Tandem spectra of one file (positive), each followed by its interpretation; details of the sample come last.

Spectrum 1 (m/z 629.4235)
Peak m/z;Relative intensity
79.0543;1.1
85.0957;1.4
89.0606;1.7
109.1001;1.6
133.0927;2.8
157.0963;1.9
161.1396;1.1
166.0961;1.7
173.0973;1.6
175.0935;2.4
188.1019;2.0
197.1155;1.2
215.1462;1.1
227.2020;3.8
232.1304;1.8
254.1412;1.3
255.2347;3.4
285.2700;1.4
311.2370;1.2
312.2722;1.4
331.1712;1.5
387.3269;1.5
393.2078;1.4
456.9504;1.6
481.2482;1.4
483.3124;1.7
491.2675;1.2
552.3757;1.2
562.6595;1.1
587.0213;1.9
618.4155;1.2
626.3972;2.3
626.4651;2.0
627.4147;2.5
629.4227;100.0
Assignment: Tentative composition C34H61O10+. A better scan would help confirm this. It comes off at 6.7 min.

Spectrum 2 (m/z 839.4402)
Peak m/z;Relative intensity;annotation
117.0709;2.7;
131.0878;2.6;
133.0843;5.6;
145.1007;2.8;C11H13+
161.1340;3.5;
163.1156;3.2;
165.0898;3.0;C10H13O2+
171.1204;2.6;
187.1481;6.4;C14H19+
227.2022;7.4;
419.2947;2.9;C29H39O2+
479.3137;7.6;C29H44NaO4+
537.3590;4.0;C27H53O10+
539.3332;10.1;C31H48NaO6+
540.3455;3.2;
597.3749;3.7;C34H54NaO7+
599.3560;8.6;C33H52NaO8+
600.3641;3.9;C33H53NaO8+•
619.3746;3.0;
657.3957;2.9;
659.3831;7.2;C30H59O15+ (C11H9NaO lost)
660.3766;4.0;
717.4026;3.8;
718.4250;3.7;
719.3951;12.3;
720.3886;2.8;
722.9544;2.8;
777.4392;7.7;C40H66NaO13+ (CH2O3 lost)
779.4146;18.7;C39H64NaO14+ (C2H4O2 lost)
780.4196;9.3;
835.4898;5.9;
835.5618;3.0;
836.4373;4.2;
836.4866;5.1;
837.4636;34.4;
839.4406;100.0;C41H68NaO16+ precursor
Assignment: Tentative composition C41H68NaO16+. A better scan would help confirm this. It comes off at 6.7 min.

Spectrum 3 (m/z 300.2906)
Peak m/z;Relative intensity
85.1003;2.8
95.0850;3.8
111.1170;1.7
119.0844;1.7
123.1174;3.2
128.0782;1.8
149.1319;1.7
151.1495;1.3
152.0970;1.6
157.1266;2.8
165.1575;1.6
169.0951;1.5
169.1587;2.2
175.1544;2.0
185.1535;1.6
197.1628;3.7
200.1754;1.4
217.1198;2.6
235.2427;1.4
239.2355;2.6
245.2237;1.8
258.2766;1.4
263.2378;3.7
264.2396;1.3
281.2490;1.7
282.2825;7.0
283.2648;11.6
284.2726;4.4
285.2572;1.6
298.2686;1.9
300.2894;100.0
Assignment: The ion is C18H38NO2+. It comes off at 6.7 min.

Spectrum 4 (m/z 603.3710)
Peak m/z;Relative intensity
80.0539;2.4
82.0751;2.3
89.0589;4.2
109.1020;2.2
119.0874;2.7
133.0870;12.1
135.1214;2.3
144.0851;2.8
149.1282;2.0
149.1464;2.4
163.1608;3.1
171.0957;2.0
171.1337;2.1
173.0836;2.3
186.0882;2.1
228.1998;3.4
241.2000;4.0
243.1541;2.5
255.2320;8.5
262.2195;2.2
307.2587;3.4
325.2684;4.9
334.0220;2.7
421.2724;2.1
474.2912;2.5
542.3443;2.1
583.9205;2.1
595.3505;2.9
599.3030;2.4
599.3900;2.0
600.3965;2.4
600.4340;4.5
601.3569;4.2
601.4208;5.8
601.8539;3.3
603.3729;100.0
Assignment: Tentative composition C29H56NaO11+. This ion alone may not settle the call. It comes off at 6.7 min.

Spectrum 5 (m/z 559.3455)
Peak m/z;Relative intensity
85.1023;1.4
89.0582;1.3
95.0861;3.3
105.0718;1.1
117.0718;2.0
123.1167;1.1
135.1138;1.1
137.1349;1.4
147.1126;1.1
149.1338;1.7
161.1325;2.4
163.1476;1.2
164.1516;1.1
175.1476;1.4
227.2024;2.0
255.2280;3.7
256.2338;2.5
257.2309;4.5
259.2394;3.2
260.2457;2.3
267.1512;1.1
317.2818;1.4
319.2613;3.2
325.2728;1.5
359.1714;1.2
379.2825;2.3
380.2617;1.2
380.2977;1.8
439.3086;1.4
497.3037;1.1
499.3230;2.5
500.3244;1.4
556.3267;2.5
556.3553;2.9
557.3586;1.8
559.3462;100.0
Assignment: The ion is C27H52NaO10+. This ion alone may not settle the call. It comes off at 6.7 min.

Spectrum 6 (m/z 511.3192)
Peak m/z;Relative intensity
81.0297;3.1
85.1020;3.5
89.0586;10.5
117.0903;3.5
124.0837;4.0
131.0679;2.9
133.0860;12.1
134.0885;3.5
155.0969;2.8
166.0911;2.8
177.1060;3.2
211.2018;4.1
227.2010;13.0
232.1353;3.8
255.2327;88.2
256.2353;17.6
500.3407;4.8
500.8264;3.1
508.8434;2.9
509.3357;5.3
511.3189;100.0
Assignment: Low-mass fragments fit 89.0586 C4H9O2+. It comes off at 6.7 min.

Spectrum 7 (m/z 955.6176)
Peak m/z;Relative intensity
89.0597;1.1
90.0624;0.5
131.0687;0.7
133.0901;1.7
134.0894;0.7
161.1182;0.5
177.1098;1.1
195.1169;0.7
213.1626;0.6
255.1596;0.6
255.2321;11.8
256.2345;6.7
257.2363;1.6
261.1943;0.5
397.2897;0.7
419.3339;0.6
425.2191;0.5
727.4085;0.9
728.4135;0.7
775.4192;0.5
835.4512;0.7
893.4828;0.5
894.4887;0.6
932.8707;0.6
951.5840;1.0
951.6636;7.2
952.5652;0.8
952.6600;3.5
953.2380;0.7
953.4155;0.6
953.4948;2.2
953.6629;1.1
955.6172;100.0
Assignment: The ion is C46H92NaO18+. This ion alone may not settle the call. It comes off at 6.7 min.

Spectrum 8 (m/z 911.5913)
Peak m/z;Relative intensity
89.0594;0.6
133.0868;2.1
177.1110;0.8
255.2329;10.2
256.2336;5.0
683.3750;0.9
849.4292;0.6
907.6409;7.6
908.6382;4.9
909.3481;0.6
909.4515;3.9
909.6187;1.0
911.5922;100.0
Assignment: Likely CCCCCCCCCCCCCC(=O)OCCOCCOCCOCCOCCOCCOCCOCCOCCOCCOCCOCCOCCOCCOCCO or a close isomer (C44H88O17, [M+Na]+). It comes off at 6.7 min.

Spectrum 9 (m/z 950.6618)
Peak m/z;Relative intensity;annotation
89.0608;7.7;
133.0869;7.5;
177.1109;5.3;
255.2329;100.0;C16H31O2+
256.2352;16.6;
950.6615;37.5;C46H96NO18+ precursor
Assignment: Likely CCCCCCCCCCCCCC(=O)OCCOCCOCCOCCOCCOCCOCCOCCOCCOCCOCCOCCOCCOCCOCCOCCO or a close isomer (C46H92O18, [M+NH4]+). Class: Fatty Acyls. It comes off at 6.7 min.
Structure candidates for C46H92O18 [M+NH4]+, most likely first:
CCCCCCCCCCCCCC(=O)OCCOCCOCCOCCOCCOCCOCCOCCOCCOCCOCCOCCOCCOCCOCCOCCO (0.74)
not listed (0.26)

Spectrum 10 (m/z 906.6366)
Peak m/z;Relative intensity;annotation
89.0602;5.5;C4H9O2+
133.0852;10.5;
255.2321;100.0;C16H31O2+
256.2372;18.8;
906.6373;37.3;C44H92NO17+ precursor
Assignment: Likely CCCCCCCCCCCCCC(=O)OCCOCCOCCOCCOCCOCCOCCOCCOCCOCCOCCOCCOCCOCCOCCO or a close isomer (C44H88O17, [M+NH4]+). Class: Fatty Acyls. It comes off at 6.7 min.
Structure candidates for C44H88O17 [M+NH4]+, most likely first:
CCCCCCCCCCCCCC(=O)OCCOCCOCCOCCOCCOCCOCCOCCOCCOCCOCCOCCOCCOCCOCCO (0.78)
not listed (0.22)

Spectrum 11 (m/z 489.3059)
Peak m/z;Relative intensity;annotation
89.0603;6.6;C4H9O2+
133.0869;8.8;
177.1152;4.6;
210.1190;2.8;
211.2094;3.0;
255.2323;88.2;C16H31O2+
256.2342;15.0;
487.3236;4.1;
487.3631;12.1;
489.3047;100.0;C25H45O9+ precursor
Assignment: Tentative composition C25H45O9+. The call may need more than this one scan. It comes off at 6.7 min.

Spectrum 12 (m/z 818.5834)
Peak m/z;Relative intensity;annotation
89.0597;5.8;C4H9O2+
133.0859;6.9;
255.2323;100.0;C16H31O2+
256.2354;16.1;
801.5573;5.9;C40H81O15+ (NH3 lost)
818.5837;73.0;C40H84NO15+ precursor
Assignment: Likely CCCCCCCCCCCCCC(=O)OCCOCCOCCOCCOCCOCCOCCOCCOCCOCCOCCOCCOCCO or a close isomer (C40H80O15, [M+NH4]+). Class: Fatty Acyls. It comes off at 6.7 min.
Structure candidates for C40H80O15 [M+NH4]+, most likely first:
CCCCCCCCCCCCCC(=O)OCCOCCOCCOCCOCCOCCOCCOCCOCCOCCOCCOCCOCCO (0.78)
not listed (0.22)

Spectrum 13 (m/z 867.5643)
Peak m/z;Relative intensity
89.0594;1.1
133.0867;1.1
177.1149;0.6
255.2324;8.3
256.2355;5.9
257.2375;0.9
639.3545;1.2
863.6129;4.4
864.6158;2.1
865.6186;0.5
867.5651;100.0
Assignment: Tentative composition C42H84NaO16+. This ion alone may not settle the call. It comes off at 6.8 min.

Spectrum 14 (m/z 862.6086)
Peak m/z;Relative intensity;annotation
89.0597;8.3;C4H9O2+
133.0856;7.8;
177.1113;3.5;
255.2326;100.0;C16H31O2+
256.2365;16.1;
862.6098;37.2;C42H88NO16+ precursor
Assignment: Likely CCCCCCCCCCCCCC(=O)OCCOCCOCCOCCOCCOCCOCCOCCOCCOCCOCCOCCOCCOCCO or a close isomer (C42H84O16, [M+NH4]+). Class: Fatty Acyls. It comes off at 6.8 min.
Structure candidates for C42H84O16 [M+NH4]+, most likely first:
CCCCCCCCCCCCCC(=O)OCCOCCOCCOCCOCCOCCOCCOCCOCCOCCOCCOCCOCCOCCO (0.78)
not listed (0.22)

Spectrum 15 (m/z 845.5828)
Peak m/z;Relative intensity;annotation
89.0597;7.2;C4H9O2+
133.0861;5.4;
177.1131;3.3;
255.2323;100.0;C16H31O2+
256.2357;18.3;
845.5824;13.7;C42H85O16+ precursor
Assignment: Tentatively CCCCCCCCCCCCCC(=O)OCCOCCOCCOCCOCCOCCOCCOCCOCCOCCOCCOCCOCCOCCO or a related isomer (C42H84O16, [M+H]+). It comes off at 6.8 min.
Structure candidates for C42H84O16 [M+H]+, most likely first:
CCCCCCCCCCCCCC(=O)OCCOCCOCCOCCOCCOCCOCCOCCOCCOCCOCCOCCOCCOCCO (0.62)
not listed (0.38)

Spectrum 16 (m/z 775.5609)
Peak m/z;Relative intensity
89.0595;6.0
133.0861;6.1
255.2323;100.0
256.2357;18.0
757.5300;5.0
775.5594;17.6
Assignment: Tentative composition C39H81O14+. What was isolated is the M+2 isotope of that ion. It comes off at 6.8 min.

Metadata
Species: Homo sapiens
Mass spectrometer: maXis
Study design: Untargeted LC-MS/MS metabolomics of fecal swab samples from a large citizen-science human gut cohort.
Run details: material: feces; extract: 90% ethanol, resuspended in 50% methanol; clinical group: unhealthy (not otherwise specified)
Dataset: AmericanGut3K dataset
Keywords: Fecal
